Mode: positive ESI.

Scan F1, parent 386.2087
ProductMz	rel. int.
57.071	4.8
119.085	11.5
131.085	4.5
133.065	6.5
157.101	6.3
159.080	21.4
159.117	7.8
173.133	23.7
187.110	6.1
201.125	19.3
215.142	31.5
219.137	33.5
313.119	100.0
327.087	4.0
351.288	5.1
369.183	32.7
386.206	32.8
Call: Fragments with one fitting formula: 173.133 C13H17+, 159.117 C12H15+. Retention 68 s.

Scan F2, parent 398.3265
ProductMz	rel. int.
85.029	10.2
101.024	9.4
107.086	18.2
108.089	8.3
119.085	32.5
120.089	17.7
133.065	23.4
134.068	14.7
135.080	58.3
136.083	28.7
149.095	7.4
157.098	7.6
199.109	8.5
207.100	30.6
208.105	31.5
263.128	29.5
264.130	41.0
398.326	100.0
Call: Tentative composition C23H44NO4+. Retention 69 s.

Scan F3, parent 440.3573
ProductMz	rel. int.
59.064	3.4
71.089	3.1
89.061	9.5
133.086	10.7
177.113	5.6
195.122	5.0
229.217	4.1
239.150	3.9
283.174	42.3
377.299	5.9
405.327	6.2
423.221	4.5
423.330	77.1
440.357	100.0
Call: Ion C22H50NO7+, likely [M+NH4]+ of C22H46O7; structure open. This scan alone may not settle the call. Retention 69 s.
Fragment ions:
  440.357: precursor
  423.330: C22H47O7+ loss of NH3
  239.150: C10H23O6+
  229.217: C14H29O2+
  177.113: C8H17O4+
  133.086: C6H13O3+
Chance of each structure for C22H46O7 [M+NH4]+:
  35% CCCCCCCCCCOCCOCCOCCOCCOCCOCCO
  4% CC(C)CCCCCCCOCCOCCOCCOCCOCCOCCO
  61% something else

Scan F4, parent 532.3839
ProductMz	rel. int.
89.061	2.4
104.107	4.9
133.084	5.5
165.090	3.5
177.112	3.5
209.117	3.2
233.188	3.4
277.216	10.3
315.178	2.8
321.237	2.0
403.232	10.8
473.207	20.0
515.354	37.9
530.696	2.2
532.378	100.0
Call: Fragments with one fitting formula: 104.107 C5H14NO+, 89.061 C4H9O2+. Retention 70 s.

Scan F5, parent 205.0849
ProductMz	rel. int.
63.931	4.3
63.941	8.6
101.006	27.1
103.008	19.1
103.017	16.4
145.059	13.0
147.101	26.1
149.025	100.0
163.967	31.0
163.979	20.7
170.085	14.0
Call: Tentative composition C12H13O3+. Retention 71 s.

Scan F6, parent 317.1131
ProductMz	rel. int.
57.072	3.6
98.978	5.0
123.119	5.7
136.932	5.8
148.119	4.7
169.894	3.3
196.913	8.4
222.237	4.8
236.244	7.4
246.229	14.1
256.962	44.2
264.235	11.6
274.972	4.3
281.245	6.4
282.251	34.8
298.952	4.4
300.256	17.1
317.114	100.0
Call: Unknown. Retention 71 s.

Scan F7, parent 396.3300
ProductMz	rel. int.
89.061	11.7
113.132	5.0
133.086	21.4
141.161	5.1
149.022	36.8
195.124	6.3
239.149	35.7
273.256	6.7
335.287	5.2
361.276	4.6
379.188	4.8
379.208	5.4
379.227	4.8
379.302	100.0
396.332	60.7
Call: Composition C20H46NO6+; not identified further. This scan alone may not settle the call. Retention 71 s.

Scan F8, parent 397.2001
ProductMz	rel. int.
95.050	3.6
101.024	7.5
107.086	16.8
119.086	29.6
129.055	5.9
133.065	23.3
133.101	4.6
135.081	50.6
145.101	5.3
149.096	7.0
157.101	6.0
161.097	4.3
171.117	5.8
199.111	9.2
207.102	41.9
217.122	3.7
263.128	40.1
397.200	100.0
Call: Tentative composition C24H29O5+. Retention 72 s.
Fragment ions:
  397.200: precursor
  263.128: C15H19O4+
  217.122: C14H17O2+
  207.102: C12H15O3+
  171.117: C13H15+
  161.097: C11H13O+
  157.101: C12H13+
  149.096: C10H13O+
  145.101: C11H13+
  135.081: C9H11O+
  133.101: C10H13+
  133.065: C9H9O+
  129.055: C6H9O3+
  119.086: C9H11+
  107.086: C8H11+
  101.024: C4H5O3+
  95.050: C6H7O+
Chance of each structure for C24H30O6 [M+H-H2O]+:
  10% Dimethyldibenzylidene sorbitol, Cc1ccc(C2OC3COC(c4ccc(C)c(C)c4)OC3C(C(O)CO)O2)cc1C
  3% Cc1cc(C)cc(C2OC3COC(c4cc(C)cc(C)c4)OC3C(C(O)CO)O2)c1
  87% something else

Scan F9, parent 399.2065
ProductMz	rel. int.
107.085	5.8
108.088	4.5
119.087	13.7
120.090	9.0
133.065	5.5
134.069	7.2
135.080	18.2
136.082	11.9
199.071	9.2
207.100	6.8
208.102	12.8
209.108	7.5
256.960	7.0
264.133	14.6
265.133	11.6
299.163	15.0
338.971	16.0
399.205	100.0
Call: Fragments with one fitting formula: 107.085 C8H11+. Retention 72 s.

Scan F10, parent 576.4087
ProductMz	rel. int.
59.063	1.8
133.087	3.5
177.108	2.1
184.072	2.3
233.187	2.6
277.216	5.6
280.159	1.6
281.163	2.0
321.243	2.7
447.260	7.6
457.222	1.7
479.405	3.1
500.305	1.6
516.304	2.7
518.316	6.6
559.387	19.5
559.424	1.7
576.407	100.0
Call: Losses from the precursor: NH3 to 559.387. Fragments with one fitting formula: 133.087 C6H13O3+. Commonly read as 133.087 (polyethylene glycol unit), though other structures fit. Retention 73 s.

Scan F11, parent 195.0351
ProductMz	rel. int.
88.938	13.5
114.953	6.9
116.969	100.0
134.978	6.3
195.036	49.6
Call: Reads as inorganic or metal-containing ion. Retention 73 s.

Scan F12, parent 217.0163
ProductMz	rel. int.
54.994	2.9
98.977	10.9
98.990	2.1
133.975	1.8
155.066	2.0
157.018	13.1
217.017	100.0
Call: Reads as inorganic or metal-containing ion. This scan alone may not settle the call. Retention 73 s.

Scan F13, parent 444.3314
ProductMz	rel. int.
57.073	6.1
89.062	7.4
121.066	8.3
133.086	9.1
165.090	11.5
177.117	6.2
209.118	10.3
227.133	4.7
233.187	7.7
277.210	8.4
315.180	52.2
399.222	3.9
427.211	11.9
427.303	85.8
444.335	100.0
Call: Composition C24H46NO6+; not identified further. This scan alone may not settle the call. Retention 74 s.

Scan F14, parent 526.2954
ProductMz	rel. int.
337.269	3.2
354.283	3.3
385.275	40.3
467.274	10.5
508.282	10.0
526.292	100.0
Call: Likely the lipid LPE 22:6 (C27H44NO7P, [M+H]+). Retention 75 s.
Fragment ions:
  526.292: precursor
  508.282: C27H43NO6P+ loss of H2O
  385.275: C25H37O3+
  354.283: C24H36NO+

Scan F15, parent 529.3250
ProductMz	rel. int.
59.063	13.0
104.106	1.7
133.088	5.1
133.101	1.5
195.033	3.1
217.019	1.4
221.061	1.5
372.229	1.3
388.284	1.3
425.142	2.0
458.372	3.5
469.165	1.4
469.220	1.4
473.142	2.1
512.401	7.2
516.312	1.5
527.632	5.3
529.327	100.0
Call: Fragments with one fitting formula: 133.101 C10H13+. Retention 75 s.

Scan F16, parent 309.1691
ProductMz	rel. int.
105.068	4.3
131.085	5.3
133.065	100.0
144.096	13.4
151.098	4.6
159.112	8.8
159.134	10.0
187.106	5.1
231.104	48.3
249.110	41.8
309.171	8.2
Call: Tentative composition C17H25O5+. The call may need more than this one scan. Retention 78 s.

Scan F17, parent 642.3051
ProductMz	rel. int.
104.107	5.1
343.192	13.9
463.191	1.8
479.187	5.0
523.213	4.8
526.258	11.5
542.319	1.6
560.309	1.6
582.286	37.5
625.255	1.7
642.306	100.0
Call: Losses from the precursor: C2H4O2 to 582.286. Fragments with one fitting formula: 104.107 C5H14NO+. Retention 80 s.

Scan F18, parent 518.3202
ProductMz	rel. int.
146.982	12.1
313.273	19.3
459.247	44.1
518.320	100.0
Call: A weak lead: LPC 16:0, C24H50NO7P, [M+Na]+. Retention 89 s.
Fragment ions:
  518.320: precursor
  459.247: C21H41NaO7P+ loss of C3H9N
  313.273: C19H37O3+
  146.982: C2H5NaO4P+

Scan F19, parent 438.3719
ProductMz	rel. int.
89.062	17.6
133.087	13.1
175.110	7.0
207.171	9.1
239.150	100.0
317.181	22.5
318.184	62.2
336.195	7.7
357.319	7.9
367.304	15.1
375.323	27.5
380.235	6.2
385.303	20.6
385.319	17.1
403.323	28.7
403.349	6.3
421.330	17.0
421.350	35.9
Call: Losses from the precursor: NH3 to 421.350. Fragments with one fitting formula: 133.087 C6H13O3+. Retention 91 s.

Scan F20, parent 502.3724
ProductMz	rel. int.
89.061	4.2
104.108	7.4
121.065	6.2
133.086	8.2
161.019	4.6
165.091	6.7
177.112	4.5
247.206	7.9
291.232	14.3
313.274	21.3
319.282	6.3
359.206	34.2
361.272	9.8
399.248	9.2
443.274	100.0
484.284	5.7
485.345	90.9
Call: Tentative composition C27H52NO7+. Retention 92 s.

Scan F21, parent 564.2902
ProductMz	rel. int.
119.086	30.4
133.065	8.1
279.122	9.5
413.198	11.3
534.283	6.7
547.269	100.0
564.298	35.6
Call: Tentative composition C33H42NO7+. Retention 92 s.
Fragment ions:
  564.298: precursor
  547.269: C33H39O7+ loss of NH3
  413.198: C24H29O6+
  133.065: C9H9O+
  119.086: C9H11+

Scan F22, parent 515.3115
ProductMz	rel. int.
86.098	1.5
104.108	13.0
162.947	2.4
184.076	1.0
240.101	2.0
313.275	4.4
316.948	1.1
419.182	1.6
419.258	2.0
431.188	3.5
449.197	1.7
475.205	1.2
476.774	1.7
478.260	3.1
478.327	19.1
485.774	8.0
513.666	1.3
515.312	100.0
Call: Fragments with one fitting formula: 104.108 C5H14NO+, 86.098 C5H12N+. Commonly read as 104.108 (choline), though other structures fit. Retention 97 s.

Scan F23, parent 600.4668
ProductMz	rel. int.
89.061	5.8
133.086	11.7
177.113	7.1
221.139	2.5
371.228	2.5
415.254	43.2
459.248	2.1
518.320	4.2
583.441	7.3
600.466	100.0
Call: Tentatively Polidocanol, CCCCCCCCCCCCOCCOCCOCCOCCOCCOCCOCCOCCOCCO or a related isomer (C30H62O10, [M+NH4]+). Retention 97 s.
Fragment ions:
  600.466: precursor
  583.441: C30H63O10+ loss of NH3
  415.254: C18H39O10+
  371.228: C16H35O9+
  221.139: C10H21O5+
  177.113: C8H17O4+
  133.086: C6H13O3+
Chance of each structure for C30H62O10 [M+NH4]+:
  66% Polidocanol, CCCCCCCCCCCCOCCOCCOCCOCCOCCOCCOCCOCCOCCO
  3% CCCCCCCCCCC(C)OCCOCCOCCOCCOCCOCCOCCOCCOCCO (in silico)
  31% something else

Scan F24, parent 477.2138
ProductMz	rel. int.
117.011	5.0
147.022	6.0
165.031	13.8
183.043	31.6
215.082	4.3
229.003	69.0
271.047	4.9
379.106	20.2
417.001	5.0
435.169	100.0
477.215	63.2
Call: Tentative composition C22H39O7P2+. Retention 107 s.
Fragment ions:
  477.215: precursor
  435.169: C19H33O7P2+ loss of C3H6
  379.106: C15H25O7P2+ loss of C7H14
  229.003: C5H11O6P2+
  165.031: C5H10O4P+
  147.022: C5H8O3P+

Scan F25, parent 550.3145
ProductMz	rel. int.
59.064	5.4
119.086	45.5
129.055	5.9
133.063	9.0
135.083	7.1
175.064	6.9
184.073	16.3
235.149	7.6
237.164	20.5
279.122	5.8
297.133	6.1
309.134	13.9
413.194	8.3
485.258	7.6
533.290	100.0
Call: Losses from the precursor: NH3 to 533.290. Fragments with one fitting formula: 119.086 C9H11+. Retention 108 s.

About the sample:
This injection: run type: pooled QC; method: positive ion mode
Data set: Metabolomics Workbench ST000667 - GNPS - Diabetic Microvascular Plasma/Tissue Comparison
